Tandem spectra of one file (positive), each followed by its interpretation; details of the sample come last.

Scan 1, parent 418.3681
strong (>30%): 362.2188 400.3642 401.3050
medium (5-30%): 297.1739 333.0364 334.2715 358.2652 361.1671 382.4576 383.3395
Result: Best ion formula, uncertain: C27H48NO2+. Much of the strong signal is not assigned to this ion. RT = 36.8 min

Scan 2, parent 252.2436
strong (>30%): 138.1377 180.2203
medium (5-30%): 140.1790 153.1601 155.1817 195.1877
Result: The ion is C15H30N3+. A better scan would help confirm this. Much of the strong signal is not assigned to this ion. RT = 38.6 min

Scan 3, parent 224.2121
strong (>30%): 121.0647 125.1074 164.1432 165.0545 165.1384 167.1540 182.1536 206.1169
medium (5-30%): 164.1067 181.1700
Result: Best ion formula, uncertain: C13H26N3+. This spectrum alone may not be enough to confirm it. RT = 37.7 min.
Annotated peaks: 181.1700 C11H21N2+ (C2H5N lost) | 167.1540 C10H19N2+ (C3H7N lost) | 165.1384 C10H17N2+ (C3H9N lost) | 164.1432 C11H18N+ (C2H8N2 lost) | 125.1074 C7H13N2+ (C6H13N lost)

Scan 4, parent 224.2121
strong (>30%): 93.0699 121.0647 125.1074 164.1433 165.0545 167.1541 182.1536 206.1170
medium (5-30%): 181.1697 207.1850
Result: Best ion formula, uncertain: C13H26N3+. This spectrum alone may not be enough to confirm it. RT = 38.8 min.
Annotated peaks: 207.1850 C13H23N2+ (NH3 lost) | 181.1697 C11H21N2+ (C2H5N lost) | 167.1541 C10H19N2+ (C3H7N lost) | 164.1433 C11H18N+ (C2H8N2 lost) | 125.1074 C7H13N2+ (C6H13N lost) | 93.0699 C7H9+ (C6H17N3 lost)

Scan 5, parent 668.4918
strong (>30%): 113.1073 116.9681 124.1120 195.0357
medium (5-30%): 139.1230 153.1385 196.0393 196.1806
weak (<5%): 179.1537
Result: By mass alone: 153.1385 C9H17N2+, 139.1230 C8H15N2+, 124.1120 C8H14N+, 113.1073 C6H13N2+. RT = 39.2 min

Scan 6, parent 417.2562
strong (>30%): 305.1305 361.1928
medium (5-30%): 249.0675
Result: Likely formula C25H37O3P ([M+H]+, ion C25H38O3P+). Class: Benzene and substituted derivatives. RT = 39.1 min.
Annotated peaks: 361.1928 C21H30O3P+ (C4H8 lost) | 305.1305 C17H22O3P+ (C8H16 lost) | 249.0675 C13H14O3P+ (C12H24 lost)
Candidates for C25H37O3P [M+H]+, with the chance of each: CC(C)(C)c1ccc(OP(C)(=O)Oc2ccc(C(C)(C)C)cc2C(C)(C)C)cc1 (in silico): 0.08 | Cc1ccc(OP(O)Oc2ccc(C(C)(C)C)cc2C(C)(C)C)c(C(C)(C)C)c1: 0.05 | Cc1cc(C(C)(C)C)ccc1OP(O)Oc1ccc(C(C)(C)C)cc1C(C)(C)C: 0.04 | other: 0.83

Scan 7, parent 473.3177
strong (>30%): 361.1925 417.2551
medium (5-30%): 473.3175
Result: Likely formula C29H45O3P ([M+H]+, ion C29H46O3P+). Class: Benzene and substituted derivatives. RT = 37.5 min.
Annotated peaks: 473.3175 C29H46O3P+ (precursor) | 417.2551 C25H38O3P+ (C4H8 lost) | 361.1925 C21H30O3P+ (C8H16 lost)
Candidates for C29H45O3P [M+H]+, with the chance of each: CC(C)(C)c1ccc(OP(C)(=O)Oc2ccc(C(C)(C)C)cc2C(C)(C)C)c(C(C)(C)C)c1: 0.30 | bis(2,4-ditert-butylphenyl) methyl phosphite, COP(Oc1ccc(C(C)(C)C)cc1C(C)(C)C)Oc1ccc(C(C)(C)C)cc1C(C)(C)C: 0.11 | Cc1cc(C(C)(C)C)c(OP(O)Oc2ccc(C(C)(C)C)cc2C(C)(C)C)c(C(C)(C)C)c1: 0.04 | Cc1cc(C(C)(C)C)cc(C(C)(C)C)c1OP(O)Oc1ccc(C(C)(C)C)cc1C(C)(C)C: 0.03 | other: 0.52

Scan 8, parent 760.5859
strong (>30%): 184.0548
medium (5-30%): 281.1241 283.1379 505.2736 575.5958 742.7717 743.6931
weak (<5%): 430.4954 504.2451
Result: The ion is C42H83NO8P+. A better scan would help confirm this. Much of the strong signal is not assigned to this ion. RT = 38.6 min

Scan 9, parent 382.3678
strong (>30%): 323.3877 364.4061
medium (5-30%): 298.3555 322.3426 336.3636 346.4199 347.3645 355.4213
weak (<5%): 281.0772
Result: Best ion formula, uncertain: C24H48NO2+. Much of the strong signal is not assigned to this ion. RT = 38.9 min

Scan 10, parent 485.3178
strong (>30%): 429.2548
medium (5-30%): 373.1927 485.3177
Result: Best ion formula, uncertain: C30H46O3P+. Class: Benzene and substituted derivatives. RT = 38.5 min.
Annotated peaks: 485.3177 C30H46O3P+ (precursor) | 429.2548 C26H38O3P+ (C4H8 lost) | 373.1927 C22H30O3P+ (C8H16 lost)

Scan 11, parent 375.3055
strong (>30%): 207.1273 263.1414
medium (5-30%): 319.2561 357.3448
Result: Best ion formula, uncertain: C28H39+. A better scan would help confirm this. Much of the strong signal is not assigned to this ion. RT = 37.8 min

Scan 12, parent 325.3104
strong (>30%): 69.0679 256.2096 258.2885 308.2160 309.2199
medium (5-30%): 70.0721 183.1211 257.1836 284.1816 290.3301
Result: The ion is C21H41O2+. A better scan would help confirm this. Much of the strong signal is not assigned to this ion. RT = 36.7 min

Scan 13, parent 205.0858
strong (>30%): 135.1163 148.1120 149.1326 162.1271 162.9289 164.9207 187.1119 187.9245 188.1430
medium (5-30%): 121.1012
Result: Best ion formula, uncertain: C12H13O3+. This spectrum alone may not be enough to confirm it. RT = 37.9 min

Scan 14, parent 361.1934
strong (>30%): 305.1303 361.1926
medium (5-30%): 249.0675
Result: Best ion formula, uncertain: C21H30O3P+. Class: Benzene and substituted derivatives. RT = 39.0 min.
Annotated peaks: 361.1926 C21H30O3P+ (precursor) | 305.1303 C17H22O3P+ (C4H8 lost) | 249.0675 C13H14O3P+ (C8H16 lost)
Candidates for C21H29O3P [M+H]+, with the chance of each: CC(C)(C)c1ccc(OP(C)(=O)Oc2ccc(C(C)(C)C)cc2)cc1: 0.16 | CC(C)(C)c1ccccc1OP(C)(=O)Oc1ccccc1C(C)(C)C (in silico): 0.03 | other: 0.81

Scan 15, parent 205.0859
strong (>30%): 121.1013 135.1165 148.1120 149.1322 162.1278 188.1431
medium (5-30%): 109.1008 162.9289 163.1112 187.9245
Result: Best ion formula, uncertain: C12H13O3+. This spectrum alone may not be enough to confirm it. RT = 36.9 min

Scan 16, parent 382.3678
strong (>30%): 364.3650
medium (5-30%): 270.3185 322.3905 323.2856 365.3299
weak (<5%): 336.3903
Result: The ion is C24H48NO2+. A better scan would help confirm this. Much of the strong signal is not assigned to this ion. RT = 37.9 min

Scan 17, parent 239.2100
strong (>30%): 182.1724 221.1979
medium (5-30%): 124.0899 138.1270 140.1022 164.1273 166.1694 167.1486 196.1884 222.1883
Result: The ion is C14H27N2O+. A better scan would help confirm this. RT = 36.6 min

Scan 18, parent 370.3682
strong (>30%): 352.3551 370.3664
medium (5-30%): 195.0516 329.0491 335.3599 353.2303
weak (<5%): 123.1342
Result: Best ion formula, uncertain: C23H48NO2+. RT = 38.7 min.
Annotated peaks: 370.3664 C23H48NO2+ (precursor) | 352.3551 C23H46NO+ (H2O lost)

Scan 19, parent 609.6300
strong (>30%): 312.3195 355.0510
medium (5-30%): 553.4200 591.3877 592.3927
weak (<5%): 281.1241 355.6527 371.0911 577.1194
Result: Likely siloxane background ion. A better scan would help confirm this. RT = 37.0 min

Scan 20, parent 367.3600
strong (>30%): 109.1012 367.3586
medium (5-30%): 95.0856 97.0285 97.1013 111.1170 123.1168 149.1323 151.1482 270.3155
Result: By mass alone: 151.1482 C11H19+, 149.1323 C11H17+, 123.1168 C9H15+, 111.1170 C8H15+, 109.1012 C8H13+, 97.1013 C7H13+, 95.0856 C7H11+. RT = 38.9 min

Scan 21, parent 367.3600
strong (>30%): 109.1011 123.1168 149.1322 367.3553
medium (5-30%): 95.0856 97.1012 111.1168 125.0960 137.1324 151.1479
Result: By mass alone: 151.1479 C11H19+, 149.1322 C11H17+, 137.1324 C10H17+, 123.1168 C9H15+, 111.1168 C8H15+, 109.1011 C8H13+, 97.1012 C7H13+, 95.0856 C7H11+. RT = 37.6 min

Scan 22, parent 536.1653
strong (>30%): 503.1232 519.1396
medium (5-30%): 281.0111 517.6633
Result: Likely siloxane background ion. A better scan would help confirm this. RT = 37.5 min

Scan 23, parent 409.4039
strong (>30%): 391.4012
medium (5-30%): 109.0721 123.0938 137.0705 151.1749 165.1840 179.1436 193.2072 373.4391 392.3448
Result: The ion is C27H53O2+. A better scan would help confirm this. Much of the strong signal is not assigned to this ion. RT = 38.4 min

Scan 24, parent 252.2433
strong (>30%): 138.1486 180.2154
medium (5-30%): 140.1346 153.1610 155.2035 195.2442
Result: The ion is C15H30N3+. A better scan would help confirm this. Much of the strong signal is not assigned to this ion. RT = 37.5 min

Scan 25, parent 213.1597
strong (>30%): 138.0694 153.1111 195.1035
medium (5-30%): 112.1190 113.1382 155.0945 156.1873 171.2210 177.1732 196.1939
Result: The ion is C11H21N2O2+. A better scan would help confirm this. Much of the strong signal is not assigned to this ion. RT = 38.6 min

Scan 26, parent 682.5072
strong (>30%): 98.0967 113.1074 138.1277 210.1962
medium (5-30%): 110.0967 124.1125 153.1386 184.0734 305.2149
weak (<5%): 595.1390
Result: By mass alone: 153.1386 C9H17N2+, 138.1277 C9H16N+, 124.1125 C8H14N+, 113.1074 C6H13N2+, 110.0967 C7H12N+, 98.0967 C6H12N+. RT = 39.1 min

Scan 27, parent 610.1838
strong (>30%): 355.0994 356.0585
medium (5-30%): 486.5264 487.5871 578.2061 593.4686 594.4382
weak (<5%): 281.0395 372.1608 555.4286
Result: Likely siloxane background ion. A better scan would help confirm this. RT = 38.0 min

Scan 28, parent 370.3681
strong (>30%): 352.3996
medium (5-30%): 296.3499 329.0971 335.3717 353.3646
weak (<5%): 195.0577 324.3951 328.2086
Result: The ion is C23H48NO2+. A better scan would help confirm this. Much of the strong signal is not assigned to this ion. RT = 37.7 min

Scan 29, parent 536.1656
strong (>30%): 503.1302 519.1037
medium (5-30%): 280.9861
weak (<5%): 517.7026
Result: Likely siloxane background ion. A better scan would help confirm this. RT = 38.7 min

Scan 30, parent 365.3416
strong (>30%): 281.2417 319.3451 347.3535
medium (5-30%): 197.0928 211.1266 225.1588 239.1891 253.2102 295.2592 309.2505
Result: The ion is C24H45O2+. A better scan would help confirm this. Much of the strong signal is not assigned to this ion. RT = 37.5 min

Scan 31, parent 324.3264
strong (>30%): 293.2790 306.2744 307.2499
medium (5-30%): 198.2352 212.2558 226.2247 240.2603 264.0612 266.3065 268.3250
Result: Best ion formula, uncertain: C21H42NO+. A better scan would help confirm this. RT = 38.1 min

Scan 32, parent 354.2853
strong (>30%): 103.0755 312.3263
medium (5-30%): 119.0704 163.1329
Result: Best ion formula, uncertain: C17H40NO6+. RT = 38.8 min.
Annotated peaks: 163.1329 C8H19O3+ (C9H21NO3 lost) | 119.0704 C5H11O3+ | 103.0755 C5H11O2+
Candidates for C17H36O6 [M+NH4]+, with the chance of each: CCCCOCCOCCOCOCCOCCOCCCC: 0.30 | other: 0.70

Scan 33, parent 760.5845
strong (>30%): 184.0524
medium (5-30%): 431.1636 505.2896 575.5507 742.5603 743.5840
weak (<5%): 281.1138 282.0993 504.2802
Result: Best ion formula, uncertain: C42H83NO8P+. Class: Glycerophospholipids. RT = 37.6 min.
Annotated peaks: 575.5507 C35H76O3P+ (C7H7NO5 lost) | 505.2896 C25H46O8P+ | 281.1138 C11H22O6P+

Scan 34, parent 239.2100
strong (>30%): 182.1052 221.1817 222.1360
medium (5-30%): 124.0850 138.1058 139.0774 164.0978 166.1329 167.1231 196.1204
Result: The ion is C14H27N2O+. A better scan would help confirm this. Much of the strong signal is not assigned to this ion. RT = 38.8 min

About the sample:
Source: Homo sapiens
MS platform: LTQ Orbitrap Velos
Study design: Primary human airway epithelial cells were infected with icMERS-CoV or mock-infected and collected over a time course (0 to 48 h) for lipidomics. The design allows comparison of infected versus mock cells at matched time points.
Treatment: mock infection
Extract: MPLEx chloroform/methanol, organic phase
Material: primary human airway epithelial cells
Method: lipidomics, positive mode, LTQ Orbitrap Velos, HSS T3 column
Time: 36 h
Project: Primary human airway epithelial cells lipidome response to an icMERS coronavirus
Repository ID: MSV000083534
